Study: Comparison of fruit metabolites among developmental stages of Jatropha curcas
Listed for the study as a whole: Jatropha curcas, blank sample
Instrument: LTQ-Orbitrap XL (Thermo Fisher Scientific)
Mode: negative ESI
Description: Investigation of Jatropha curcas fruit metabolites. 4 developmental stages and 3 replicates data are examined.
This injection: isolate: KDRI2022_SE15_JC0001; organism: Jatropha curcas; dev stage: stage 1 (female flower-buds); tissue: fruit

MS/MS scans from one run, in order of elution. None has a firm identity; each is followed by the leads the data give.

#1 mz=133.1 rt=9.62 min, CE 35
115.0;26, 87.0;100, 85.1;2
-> Best ion formula, uncertain: C5H9O4-. A better scan would help confirm this.

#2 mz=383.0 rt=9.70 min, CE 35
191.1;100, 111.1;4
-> Best ion formula, uncertain: C12H15O14-. This ion alone may not settle the call.

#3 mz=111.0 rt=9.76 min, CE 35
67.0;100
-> Best ion formula, uncertain: C5H3O3-. Possibly formed in the source.

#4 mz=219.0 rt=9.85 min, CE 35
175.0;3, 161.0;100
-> Best ion formula, uncertain: C8H5Cl2O3-. A better scan would help confirm this.

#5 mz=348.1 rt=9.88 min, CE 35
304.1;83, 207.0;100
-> Tentatively Ampicillin, CC1(C)SC2C(NC(=O)C(N)c3ccccc3)C(=O)N2C1C(=O)O or a related isomer (C16H19N3O4S, [M-H]-). A better scan would help confirm this. Estimated probability 0.68.
Ranked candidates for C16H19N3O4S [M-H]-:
- 0.68 Ampicillin, CC1(C)SC2C(NC(=O)C(N)c3ccccc3)C(=O)N2C1C(=O)O
- 0.03 Penicillin T, CC1(C)SC2C(NC(=O)Cc3ccc(N)cc3)C(=O)N2C1C(=O)O
- 0.29 something else

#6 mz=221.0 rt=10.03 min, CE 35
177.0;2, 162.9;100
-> The ion is C8H5Cl2O3-. The selected precursor is its M+2 isotope peak.

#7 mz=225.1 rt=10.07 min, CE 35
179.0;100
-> Best ion formula, uncertain: C7H13O8-. This ion alone may not settle the call.

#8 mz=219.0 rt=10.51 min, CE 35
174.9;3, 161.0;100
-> Best ion formula, uncertain: C8H5Cl2O3-. A better scan would help confirm this.

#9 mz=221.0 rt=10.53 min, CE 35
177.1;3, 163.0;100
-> The ion is C8H5Cl2O3-. The selected precursor is its M+2 isotope peak.

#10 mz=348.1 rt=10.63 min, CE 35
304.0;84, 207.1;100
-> Tentatively Ampicillin, CC1(C)SC2C(NC(=O)C(N)c3ccccc3)C(=O)N2C1C(=O)O or a related isomer (C16H19N3O4S, [M-H]-). A better scan would help confirm this. Estimated probability 0.68.
Ranked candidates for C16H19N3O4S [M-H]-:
- 0.68 Ampicillin, CC1(C)SC2C(NC(=O)C(N)c3ccccc3)C(=O)N2C1C(=O)O
- 0.03 Penicillin T, CC1(C)SC2C(NC(=O)Cc3ccc(N)cc3)C(=O)N2C1C(=O)O
- 0.29 something else

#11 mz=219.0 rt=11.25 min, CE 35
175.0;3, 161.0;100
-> Best ion formula, uncertain: C8H5Cl2O3-. A better scan would help confirm this.

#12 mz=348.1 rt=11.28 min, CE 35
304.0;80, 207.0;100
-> Tentatively Ampicillin, CC1(C)SC2C(NC(=O)C(N)c3ccccc3)C(=O)N2C1C(=O)O or a related isomer (C16H19N3O4S, [M-H]-). A better scan would help confirm this. Estimated probability 0.56.
Ranked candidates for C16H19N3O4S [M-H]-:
- 0.56 Ampicillin, CC1(C)SC2C(NC(=O)C(N)c3ccccc3)C(=O)N2C1C(=O)O
- 0.03 CC1(C)SC2CN(NC(=O)Cc3ccccc3)C(=O)N2C1C(=O)O
- 0.03 CC1(C(=O)O)CSC2C(NC(=O)C(N)c3ccccc3)C(=O)N2C1
- 0.38 something else

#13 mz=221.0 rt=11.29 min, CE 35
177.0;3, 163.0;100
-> The ion is C8H5Cl2O3-. The selected precursor is its M+2 isotope peak.

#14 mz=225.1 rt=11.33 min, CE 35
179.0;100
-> The ion is C7H13O8-. A better scan would help confirm this.

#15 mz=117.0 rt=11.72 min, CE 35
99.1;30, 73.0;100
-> Best ion formula, uncertain: C4H5O4-.

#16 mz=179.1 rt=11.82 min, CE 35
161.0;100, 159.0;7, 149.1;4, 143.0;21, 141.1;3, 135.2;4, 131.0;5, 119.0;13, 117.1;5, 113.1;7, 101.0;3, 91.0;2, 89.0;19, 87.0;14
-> Best ion formula, uncertain: C6H11O6-. This ion alone may not settle the call.

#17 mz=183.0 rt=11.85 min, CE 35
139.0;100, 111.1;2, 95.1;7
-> Best ion formula, uncertain: C7H3O6-. A better scan would help confirm this.

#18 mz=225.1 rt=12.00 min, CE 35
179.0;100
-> Best ion formula, uncertain: C7H13O8-. This ion alone may not settle the call.

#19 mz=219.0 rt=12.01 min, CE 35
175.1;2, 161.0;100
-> Best ion formula, uncertain: C8H5Cl2O3-. A better scan would help confirm this.

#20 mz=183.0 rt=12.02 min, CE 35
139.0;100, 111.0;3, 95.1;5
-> Ion C7H3O6-, likely [M-H]- of C7H4O6; structure open. Estimated probability 0.73.
Ranked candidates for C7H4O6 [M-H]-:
- 0.26 Chelidonic acid, O=C(O)c1cc(=O)cc(C(=O)O)o1
- 0.74 something else

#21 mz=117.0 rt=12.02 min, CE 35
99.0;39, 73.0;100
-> Best ion formula, uncertain: C4H5O4-. A better scan would help confirm this.

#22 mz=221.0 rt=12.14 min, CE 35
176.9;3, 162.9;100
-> Best ion formula, uncertain: C8H5Cl2O3-. The selected precursor is its M+2 isotope peak.
